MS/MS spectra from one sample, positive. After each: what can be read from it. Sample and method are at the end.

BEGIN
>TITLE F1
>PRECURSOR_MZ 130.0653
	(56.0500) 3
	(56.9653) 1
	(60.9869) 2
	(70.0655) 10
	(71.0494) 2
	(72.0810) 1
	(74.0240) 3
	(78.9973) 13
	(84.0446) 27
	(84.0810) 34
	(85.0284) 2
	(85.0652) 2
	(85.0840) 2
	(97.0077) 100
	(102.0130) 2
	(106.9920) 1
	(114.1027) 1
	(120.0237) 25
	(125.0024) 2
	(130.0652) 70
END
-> Composition C9H8N+; not identified further. Much of the strong signal is not assigned to this ion. tR 45 s.

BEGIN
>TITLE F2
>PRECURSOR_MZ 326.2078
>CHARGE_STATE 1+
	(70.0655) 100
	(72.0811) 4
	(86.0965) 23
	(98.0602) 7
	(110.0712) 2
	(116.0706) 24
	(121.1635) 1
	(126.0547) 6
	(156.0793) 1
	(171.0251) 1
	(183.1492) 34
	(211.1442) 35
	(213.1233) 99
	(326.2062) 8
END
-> [M+H]+ of C16H27N3O4; a weak lead is Ile-Pro-Pro, CCC(C)C(N)C(=O)N1CCCC1C(=O)N1CCCC1C(=O)O or something close to it. Class: Polypeptides. Estimated probability 0.57. tR 61 s.
Chance of each structure for C16H27N3O4 [M+H]+: Ile-Pro-Pro, CCC(C)C(N)C(=O)N1CCCC1C(=O)N1CCCC1C(=O)O (0.57) | Leu-Pro-Pro, CC(C)CC(N)C(=O)N1CCCC1C(=O)N1CCCC1C(=O)O (0.13) | other (0.30)
Assigned peaks: 70.0655 C4H8N+ | 72.0811 C4H10N+ | 86.0965 C5H12N+ | 98.0602 C5H8NO+ | 116.0706 C5H10NO2+ | 126.0547 C6H8NO2+ | 183.1492 C10H19N2O+ | 211.1442 C11H19N2O2+ | 213.1233 C10H17N2O3+ | 326.2062 precursor

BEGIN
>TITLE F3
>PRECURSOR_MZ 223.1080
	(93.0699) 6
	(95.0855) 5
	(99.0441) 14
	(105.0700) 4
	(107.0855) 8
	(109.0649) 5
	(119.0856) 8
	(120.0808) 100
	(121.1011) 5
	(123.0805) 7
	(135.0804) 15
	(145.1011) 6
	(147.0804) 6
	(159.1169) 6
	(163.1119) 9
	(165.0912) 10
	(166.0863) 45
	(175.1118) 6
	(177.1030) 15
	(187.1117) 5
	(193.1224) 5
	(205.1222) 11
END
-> [M+H]+ of C11H14N2O3; probably Glycyl-phenylalanine, NCC(=O)NC(Cc1ccccc1)C(=O)O or a near isomer. Class: Carboxylic acids and derivatives. Estimated probability 0.82. tR 59 s.
Chance of each structure for C11H14N2O3 [M+H]+: Glycyl-phenylalanine, NCC(=O)NC(Cc1ccccc1)C(=O)O (0.82) | other (0.18)
Assigned peaks: 93.0699 C7H9+ | 95.0855 C7H11+ | 99.0441 C5H7O2+ | 105.0700 C8H9+ | 107.0855 C8H11+ | 109.0649 C7H9O+ | 119.0856 C9H11+ | 120.0808 C8H10N+ | 123.0805 C8H11O+ | 135.0804 C9H11O+ | 147.0804 C10H11O+ | 165.0912 C10H13O2+ | 166.0863 C9H12NO2+ | 177.1030 C10H13N2O+

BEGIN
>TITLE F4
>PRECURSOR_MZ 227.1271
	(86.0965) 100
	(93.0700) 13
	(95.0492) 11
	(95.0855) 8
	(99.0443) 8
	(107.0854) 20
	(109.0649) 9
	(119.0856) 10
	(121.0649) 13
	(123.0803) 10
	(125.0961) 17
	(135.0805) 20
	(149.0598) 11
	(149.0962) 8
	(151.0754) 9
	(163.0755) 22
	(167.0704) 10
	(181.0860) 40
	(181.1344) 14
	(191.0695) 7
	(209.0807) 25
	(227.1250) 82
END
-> Mass differences fit C2H6O to 181.0860. Small ions: 167.0704 C9H11O3+, 151.0754 C9H11O2+, 149.0962 C10H13O+, 135.0805 C9H11O+, 125.0961 C8H13O+, 123.0803 C8H11O+, 121.0649 C8H9O+, 119.0856 C9H11+, 109.0649 C7H9O+, 107.0854 C8H11+, 99.0443 C5H7O2+, 95.0855 C7H11+, 95.0492 C6H7O+, 93.0700 C7H9+, 86.0965 C5H12N+. Formula: undetermined. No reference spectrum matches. tR 66 s.

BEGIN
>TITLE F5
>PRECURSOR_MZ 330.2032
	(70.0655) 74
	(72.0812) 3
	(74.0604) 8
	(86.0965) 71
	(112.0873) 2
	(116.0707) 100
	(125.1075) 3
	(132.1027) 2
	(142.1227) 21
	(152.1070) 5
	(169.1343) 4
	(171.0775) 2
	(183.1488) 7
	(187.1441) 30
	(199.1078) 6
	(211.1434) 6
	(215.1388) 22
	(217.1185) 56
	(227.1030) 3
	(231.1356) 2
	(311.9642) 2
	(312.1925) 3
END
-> [M+H]+ of C15H27N3O5; a weak lead is Ile-Thr-Pro, CCC(C)C(N)C(=O)NC(C(=O)N1CCCC1C(=O)O)C(C)O or something close to it. Class: Carboxylic acids and derivatives. Estimated probability 0.53. tR 58 s.
Chance of each structure for C15H27N3O5 [M+H]+: Ile-Thr-Pro, CCC(C)C(N)C(=O)NC(C(=O)N1CCCC1C(=O)O)C(C)O (0.25) | Leu-Thr-Pro, CC(C)CC(N)C(=O)NC(C(=O)N1CCCC1C(=O)O)C(C)O (0.13) | other (0.62)
Assigned peaks: 70.0655 C4H8N+ | 74.0604 C3H8NO+ | 86.0965 C5H12N+ | 116.0707 C5H10NO2+ | 142.1227 C8H16NO+ | 152.1070 C9H14NO+ | 169.1343 C9H17N2O+ | 183.1488 C10H19N2O+ | 187.1441 C9H19N2O2+ | 199.1078 C9H15N2O3+ | 211.1434 C11H19N2O2+ | 215.1388 C10H19N2O3+ | 217.1185 C9H17N2O4+

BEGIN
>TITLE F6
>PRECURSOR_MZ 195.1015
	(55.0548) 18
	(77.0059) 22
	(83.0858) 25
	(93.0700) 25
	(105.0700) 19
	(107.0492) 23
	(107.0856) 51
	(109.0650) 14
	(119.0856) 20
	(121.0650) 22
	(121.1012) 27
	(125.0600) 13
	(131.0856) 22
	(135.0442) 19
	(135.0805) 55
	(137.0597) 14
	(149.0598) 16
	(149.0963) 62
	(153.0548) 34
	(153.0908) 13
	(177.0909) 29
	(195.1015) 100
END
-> Mass differences fit H2O to 177.0909, C3H6 to 153.0548, CH2O2 to 149.0963, C2H4O2 to 135.0805. Small ions: 153.0548 C8H9O3+, 149.0963 C10H13O+, 137.0597 C8H9O2+, 135.0805 C9H11O+, 125.0600 C7H9O2+, 121.0650 C8H9O+, 119.0856 C9H11+, 109.0650 C7H9O+, 107.0856 C8H11+, 107.0492 C7H7O+, 105.0700 C8H9+, 93.0700 C7H9+, 83.0858 C6H11+. Formula: undetermined. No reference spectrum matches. tR 51 s.

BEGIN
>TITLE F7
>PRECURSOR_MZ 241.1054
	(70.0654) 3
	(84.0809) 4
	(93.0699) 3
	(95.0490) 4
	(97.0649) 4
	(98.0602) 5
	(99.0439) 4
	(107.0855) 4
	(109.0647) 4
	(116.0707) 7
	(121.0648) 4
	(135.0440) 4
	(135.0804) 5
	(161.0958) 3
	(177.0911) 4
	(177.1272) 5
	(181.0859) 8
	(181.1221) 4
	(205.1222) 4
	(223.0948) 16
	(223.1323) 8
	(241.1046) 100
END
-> Mass differences fit H2O to 223.0948. Small ions: 161.0958 C11H13O+, 135.0804 C9H11O+, 121.0648 C8H9O+, 116.0707 C5H10NO2+, 109.0647 C7H9O+, 107.0855 C8H11+, 99.0439 C5H7O2+, 98.0602 C5H8NO+, 97.0649 C6H9O+, 95.0490 C6H7O+, 93.0699 C7H9+, 84.0809 C5H10N+, 70.0654 C4H8N+. Formula: undetermined. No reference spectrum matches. tR 44 s.

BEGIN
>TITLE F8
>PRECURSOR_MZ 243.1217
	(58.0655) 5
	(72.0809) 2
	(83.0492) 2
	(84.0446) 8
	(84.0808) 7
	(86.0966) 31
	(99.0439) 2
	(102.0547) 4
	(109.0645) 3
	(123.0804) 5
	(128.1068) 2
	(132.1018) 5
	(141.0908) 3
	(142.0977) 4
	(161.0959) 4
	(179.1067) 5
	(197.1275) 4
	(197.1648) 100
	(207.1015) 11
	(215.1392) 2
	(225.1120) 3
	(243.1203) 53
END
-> Mass differences fit 2 H2O to 207.1015. Small ions: 132.1018 C6H14NO2+, 86.0966 C5H12N+, 84.0808 C5H10N+, 84.0446 C4H6NO+. Formula: undetermined. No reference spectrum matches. tR 64 s.

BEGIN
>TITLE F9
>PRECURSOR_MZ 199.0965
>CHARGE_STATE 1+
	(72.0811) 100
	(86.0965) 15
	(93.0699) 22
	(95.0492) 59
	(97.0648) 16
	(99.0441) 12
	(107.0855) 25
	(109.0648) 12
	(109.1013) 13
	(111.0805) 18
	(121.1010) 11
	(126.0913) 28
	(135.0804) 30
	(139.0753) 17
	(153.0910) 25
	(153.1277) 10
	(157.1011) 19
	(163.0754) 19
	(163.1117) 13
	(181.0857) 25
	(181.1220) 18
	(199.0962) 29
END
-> Mass differences fit H2O to 181.0857, 2 H2O to 163.0754, CH2O2 to 153.0910, CH2O2 + H2O to 135.0804. Small ions: 153.0910 C9H13O2+, 139.0753 C8H11O2+, 135.0804 C9H11O+, 126.0913 C7H12NO+, 111.0805 C7H11O+, 109.1013 C8H13+, 109.0648 C7H9O+, 107.0855 C8H11+, 99.0441 C5H7O2+, 97.0648 C6H9O+, 95.0492 C6H7O+, 93.0699 C7H9+. Formula: undetermined. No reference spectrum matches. tR 68 s.

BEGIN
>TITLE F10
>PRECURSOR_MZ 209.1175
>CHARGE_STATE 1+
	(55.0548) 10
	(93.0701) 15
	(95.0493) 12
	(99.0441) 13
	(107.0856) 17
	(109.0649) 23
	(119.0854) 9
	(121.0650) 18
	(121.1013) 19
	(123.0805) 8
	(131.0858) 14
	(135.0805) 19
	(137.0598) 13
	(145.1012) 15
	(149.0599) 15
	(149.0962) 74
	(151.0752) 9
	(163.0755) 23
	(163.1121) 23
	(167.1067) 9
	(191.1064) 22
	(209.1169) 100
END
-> [M+H-H2O]+ of C12H18O4; a weak lead is 12-hydroxyjasmonic acid, O=C(O)CC1CCC(=O)C1CC=CCCO or something close to it. Estimated probability 0.61. tR 55 s.
Chance of each structure for C12H18O4 [M+H-H2O]+: 12-hydroxyjasmonic acid, O=C(O)CC1CCC(=O)C1CC=CCCO (0.11) | 4'-hydroxyjasmonic acid, CC(O)C=CCC1C(=O)CCC1CC(=O)O (0.06) | other (0.83)
Assigned peaks: 55.0548 C4H7+ | 93.0701 C7H9+ | 95.0493 C6H7O+ | 99.0441 C5H7O2+ | 107.0856 C8H11+ | 109.0649 C7H9O+ | 119.0854 C9H11+ | 121.0650 C8H9O+ | 123.0805 C8H11O+ | 135.0805 C9H11O+ | 137.0598 C8H9O2+ | 149.0599 C9H9O2+ | 149.0962 C10H13O+ | 151.0752 C9H11O2+ | 163.0755 C10H11O2+ | 163.1121 C11H15O+ | 167.1067 C10H15O2+ | 191.1064 C12H15O2+ | 209.1169 precursor

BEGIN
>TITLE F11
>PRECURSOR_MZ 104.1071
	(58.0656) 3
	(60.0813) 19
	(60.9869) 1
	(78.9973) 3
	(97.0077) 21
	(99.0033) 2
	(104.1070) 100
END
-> Composition C5H14NO+; not identified further. tR 49 s.

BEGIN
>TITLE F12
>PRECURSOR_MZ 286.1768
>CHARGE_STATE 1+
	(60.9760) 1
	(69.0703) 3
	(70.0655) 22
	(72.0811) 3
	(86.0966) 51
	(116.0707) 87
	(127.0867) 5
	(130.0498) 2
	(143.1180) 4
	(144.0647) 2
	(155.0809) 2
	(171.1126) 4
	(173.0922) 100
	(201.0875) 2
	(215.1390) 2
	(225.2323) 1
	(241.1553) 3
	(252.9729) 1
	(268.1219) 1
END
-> Small ions: 173.0922 C7H13N2O3+, 116.0707 C5H10NO2+, 86.0966 C5H12N+, 70.0655 C4H8N+. Ranked ion formulas (unconfirmed): C13H24N3O4+ 0.14. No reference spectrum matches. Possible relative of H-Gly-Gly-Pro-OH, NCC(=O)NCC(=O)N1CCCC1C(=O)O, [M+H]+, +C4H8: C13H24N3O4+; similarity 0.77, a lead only. tR 56 s.

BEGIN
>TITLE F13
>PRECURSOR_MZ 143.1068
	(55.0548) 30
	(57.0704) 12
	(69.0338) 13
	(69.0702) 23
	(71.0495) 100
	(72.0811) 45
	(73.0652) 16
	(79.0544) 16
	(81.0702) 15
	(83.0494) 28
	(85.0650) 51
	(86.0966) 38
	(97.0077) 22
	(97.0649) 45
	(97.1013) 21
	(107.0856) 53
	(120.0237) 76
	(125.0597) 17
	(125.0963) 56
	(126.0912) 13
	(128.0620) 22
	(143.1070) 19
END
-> Mass differences fit H2O to 125.0963, 2 H2O to 107.0856, CH2O2 to 97.1013, C2H6O to 97.0649. Small ions: 125.0963 C8H13O+, 97.1013 C7H13+, 97.0649 C6H9O+, 86.0966 C5H12N+, 85.0650 C5H9O+, 83.0494 C5H7O+, 81.0702 C6H9+, 73.0652 C4H9O+, 72.0811 C4H10N+, 71.0495 C4H7O+, 69.0702 C5H9+, 69.0338 C4H5O+. Formula: undetermined. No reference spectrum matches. tR 50 s.

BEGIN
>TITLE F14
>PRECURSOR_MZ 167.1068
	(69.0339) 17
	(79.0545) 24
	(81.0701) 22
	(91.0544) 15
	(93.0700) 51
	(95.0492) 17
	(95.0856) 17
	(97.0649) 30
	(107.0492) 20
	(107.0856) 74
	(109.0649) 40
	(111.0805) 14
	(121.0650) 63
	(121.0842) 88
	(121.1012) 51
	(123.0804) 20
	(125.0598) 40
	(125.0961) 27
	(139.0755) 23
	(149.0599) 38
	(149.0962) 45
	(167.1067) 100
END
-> Mass differences fit H2O to 149.0962, C3H6 to 125.0598, C2H6O to 121.0650, C2H4O2 to 107.0856. Small ions: 149.0962 C10H13O+, 139.0755 C8H11O2+, 125.0961 C8H13O+, 125.0598 C7H9O2+, 123.0804 C8H11O+, 121.0650 C8H9O+, 111.0805 C7H11O+, 109.0649 C7H9O+, 107.0856 C8H11+, 107.0492 C7H7O+, 97.0649 C6H9O+, 95.0856 C7H11+, 95.0492 C6H7O+, 93.0700 C7H9+, 91.0544 C7H7+, 81.0701 C6H9+, 79.0545 C6H7+, 69.0339 C4H5O+. Formula: undetermined. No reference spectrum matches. tR 45 s.

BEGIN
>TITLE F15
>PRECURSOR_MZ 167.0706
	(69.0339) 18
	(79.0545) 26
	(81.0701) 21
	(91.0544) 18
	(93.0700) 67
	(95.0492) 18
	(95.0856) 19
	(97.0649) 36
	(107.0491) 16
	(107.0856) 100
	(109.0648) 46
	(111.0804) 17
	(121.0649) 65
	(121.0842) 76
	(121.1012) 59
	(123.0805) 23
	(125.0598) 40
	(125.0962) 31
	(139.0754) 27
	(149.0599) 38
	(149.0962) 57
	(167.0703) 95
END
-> Mass differences fit H2O to 149.0599, C2H2O to 125.0598, CH2O2 to 121.0649, C2H2O3 to 93.0700. Small ions: 139.0754 C8H11O2+, 125.0598 C7H9O2+, 123.0805 C8H11O+, 121.0649 C8H9O+, 111.0804 C7H11O+, 109.0648 C7H9O+, 107.0856 C8H11+, 107.0491 C7H7O+, 97.0649 C6H9O+, 95.0856 C7H11+, 95.0492 C6H7O+, 93.0700 C7H9+, 91.0544 C7H7+, 81.0701 C6H9+, 79.0545 C6H7+, 69.0339 C4H5O+. Formula: undetermined. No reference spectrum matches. tR 50 s.

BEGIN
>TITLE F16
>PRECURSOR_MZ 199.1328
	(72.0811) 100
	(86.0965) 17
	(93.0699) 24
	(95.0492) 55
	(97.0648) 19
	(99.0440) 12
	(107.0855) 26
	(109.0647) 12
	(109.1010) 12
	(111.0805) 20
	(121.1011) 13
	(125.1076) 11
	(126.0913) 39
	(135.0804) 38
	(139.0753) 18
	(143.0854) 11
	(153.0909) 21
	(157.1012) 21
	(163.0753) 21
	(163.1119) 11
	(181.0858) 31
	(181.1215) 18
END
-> Mass differences fit H2O to 181.1215, 2 H2O to 163.1119, C2H6O to 153.0909. Small ions: 153.0909 C9H13O2+, 139.0753 C8H11O2+, 126.0913 C7H12NO+, 125.1076 C7H13N2+, 111.0805 C7H11O+, 109.1010 C8H13+, 109.0647 C7H9O+, 107.0855 C8H11+, 99.0440 C5H7O2+, 97.0648 C6H9O+, 95.0492 C6H7O+, 93.0699 C7H9+. Formula: undetermined. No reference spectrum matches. tR 69 s.

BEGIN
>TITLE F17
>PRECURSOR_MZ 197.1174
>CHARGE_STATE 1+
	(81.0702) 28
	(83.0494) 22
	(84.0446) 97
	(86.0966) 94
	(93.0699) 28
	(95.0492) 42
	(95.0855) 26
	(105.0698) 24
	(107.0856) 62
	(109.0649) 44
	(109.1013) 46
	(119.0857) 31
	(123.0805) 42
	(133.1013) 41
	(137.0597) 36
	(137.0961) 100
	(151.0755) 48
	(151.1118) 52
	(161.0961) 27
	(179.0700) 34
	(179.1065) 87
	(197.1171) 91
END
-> Mass differences fit H2O to 179.1065, CH2O2 to 151.1118, C2H6O to 151.0755, C2H4O2 to 137.0961. Small ions: 151.1118 C10H15O+, 151.0755 C9H11O2+, 137.0961 C9H13O+, 137.0597 C8H9O2+, 123.0805 C8H11O+, 119.0857 C9H11+, 109.1013 C8H13+, 109.0649 C7H9O+, 107.0856 C8H11+, 105.0698 C8H9+, 95.0855 C7H11+, 95.0492 C6H7O+, 93.0699 C7H9+, 86.0966 C5H12N+, 83.0494 C5H7O+, 81.0702 C6H9+. Formula: undetermined. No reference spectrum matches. tR 45 s.

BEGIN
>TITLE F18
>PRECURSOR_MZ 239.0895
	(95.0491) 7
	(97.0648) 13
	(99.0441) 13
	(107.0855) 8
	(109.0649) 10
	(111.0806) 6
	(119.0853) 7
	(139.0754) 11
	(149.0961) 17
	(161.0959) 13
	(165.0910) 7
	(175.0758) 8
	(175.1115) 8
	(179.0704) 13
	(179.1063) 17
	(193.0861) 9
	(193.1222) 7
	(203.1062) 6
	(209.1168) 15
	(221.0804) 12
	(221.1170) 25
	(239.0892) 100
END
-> Best ion formula, uncertain: C10H16NaO5+. This spectrum alone may not be enough to confirm it. Estimated probability 0.64. tR 67 s.
Assigned peaks: 95.0491 C6H7O+ | 97.0648 C6H9O+ | 99.0441 C5H7O2+ | 107.0855 C8H11+ | 109.0649 C7H9O+ | 111.0806 C7H11O+ | 119.0853 C9H11+ | 139.0754 C8H11O2+ | 165.0910 C10H13O2+ | 179.0704 C10H11O3+ | 239.0892 precursor

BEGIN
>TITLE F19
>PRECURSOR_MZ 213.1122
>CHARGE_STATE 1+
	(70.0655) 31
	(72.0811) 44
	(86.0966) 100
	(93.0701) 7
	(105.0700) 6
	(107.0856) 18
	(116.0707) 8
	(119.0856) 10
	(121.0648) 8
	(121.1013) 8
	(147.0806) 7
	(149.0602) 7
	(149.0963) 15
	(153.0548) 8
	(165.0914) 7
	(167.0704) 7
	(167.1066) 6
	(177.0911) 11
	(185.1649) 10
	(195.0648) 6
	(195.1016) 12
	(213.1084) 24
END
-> Mass differences fit H2O to 195.1016, 2 H2O to 177.0911, CH2O2 + H2O to 149.0963. Small ions: 167.1066 C10H15O2+, 167.0704 C9H11O3+, 165.0914 C10H13O2+, 153.0548 C8H9O3+, 149.0963 C10H13O+, 121.0648 C8H9O+, 119.0856 C9H11+, 107.0856 C8H11+, 105.0700 C8H9+, 93.0701 C7H9+, 72.0811 C4H10N+, 70.0655 C4H8N+. Formula: undetermined. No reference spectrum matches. tR 48 s.

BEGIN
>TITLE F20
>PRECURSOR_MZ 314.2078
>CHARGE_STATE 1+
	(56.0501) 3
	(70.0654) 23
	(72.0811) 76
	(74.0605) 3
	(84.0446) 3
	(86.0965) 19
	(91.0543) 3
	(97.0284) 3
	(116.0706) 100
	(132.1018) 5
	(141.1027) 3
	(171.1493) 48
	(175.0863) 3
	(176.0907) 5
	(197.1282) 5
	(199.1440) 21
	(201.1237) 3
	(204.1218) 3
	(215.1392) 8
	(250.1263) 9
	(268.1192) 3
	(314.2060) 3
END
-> [M+H]+ of C15H27N3O4; a weak lead is Val-Val-Pro, CC(C)C(N)C(=O)NC(C(=O)N1CCCC1C(=O)O)C(C)C or something close to it. Class: Carboxylic acids and derivatives. Estimated probability 0.60. tR 61 s.
Chance of each structure for C15H27N3O4 [M+H]+: Val-Val-Pro, CC(C)C(N)C(=O)NC(C(=O)N1CCCC1C(=O)O)C(C)C (0.60) | other (0.40)
Assigned peaks: 70.0654 C4H8N+ | 72.0811 C4H10N+ | 86.0965 C5H12N+ | 116.0706 C5H10NO2+ | 132.1018 C6H14NO2+ | 171.1493 C9H19N2O+ | 197.1282 C10H17N2O2+ | 199.1440 C10H19N2O2+ | 215.1392 C10H19N2O3+ | 314.2060 precursor

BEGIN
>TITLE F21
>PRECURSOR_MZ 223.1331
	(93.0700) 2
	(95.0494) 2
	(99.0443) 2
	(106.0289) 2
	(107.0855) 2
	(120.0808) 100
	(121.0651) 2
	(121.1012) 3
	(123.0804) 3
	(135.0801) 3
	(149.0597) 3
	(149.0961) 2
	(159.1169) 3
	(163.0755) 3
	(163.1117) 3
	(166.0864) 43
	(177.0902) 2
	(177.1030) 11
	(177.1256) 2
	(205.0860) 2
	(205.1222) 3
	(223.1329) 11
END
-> Small ions: 166.0864 C9H12NO2+. Formula: undetermined. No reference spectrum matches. tR 50 s.

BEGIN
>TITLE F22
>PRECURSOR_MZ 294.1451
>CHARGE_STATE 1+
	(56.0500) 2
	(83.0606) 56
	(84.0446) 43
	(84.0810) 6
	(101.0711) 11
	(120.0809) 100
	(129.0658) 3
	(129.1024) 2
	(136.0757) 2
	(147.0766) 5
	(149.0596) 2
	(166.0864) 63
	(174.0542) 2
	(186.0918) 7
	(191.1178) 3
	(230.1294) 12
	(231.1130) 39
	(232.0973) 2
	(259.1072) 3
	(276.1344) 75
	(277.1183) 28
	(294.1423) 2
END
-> [M+H]+ of C14H19N3O4; a weak lead is Gln-Phe, NC(=O)CCC(N)C(=O)NC(Cc1ccccc1)C(=O)O or something close to it. Class: Carboxylic acids and derivatives. Estimated probability 0.69. tR 52 s.
Chance of each structure for C14H19N3O4 [M+H]+: Gln-Phe, NC(=O)CCC(N)C(=O)NC(Cc1ccccc1)C(=O)O (0.69) | other (0.31)
Assigned peaks: 83.0606 C4H7N2+ | 84.0446 C4H6NO+ | 84.0810 C5H10N+ | 101.0711 C4H9N2O+ | 120.0809 C8H10N+ | 147.0766 C5H11N2O3+ | 166.0864 C9H12NO2+ | 186.0918 C12H12NO+ | 230.1294 C13H16N3O+ | 231.1130 C13H15N2O2+ | 276.1344 C14H18N3O3+ | 277.1183 C14H17N2O4+ | 294.1423 precursor

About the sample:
Source given for the study: environmental samples
Mass spectrometer: Q Exactive
Method: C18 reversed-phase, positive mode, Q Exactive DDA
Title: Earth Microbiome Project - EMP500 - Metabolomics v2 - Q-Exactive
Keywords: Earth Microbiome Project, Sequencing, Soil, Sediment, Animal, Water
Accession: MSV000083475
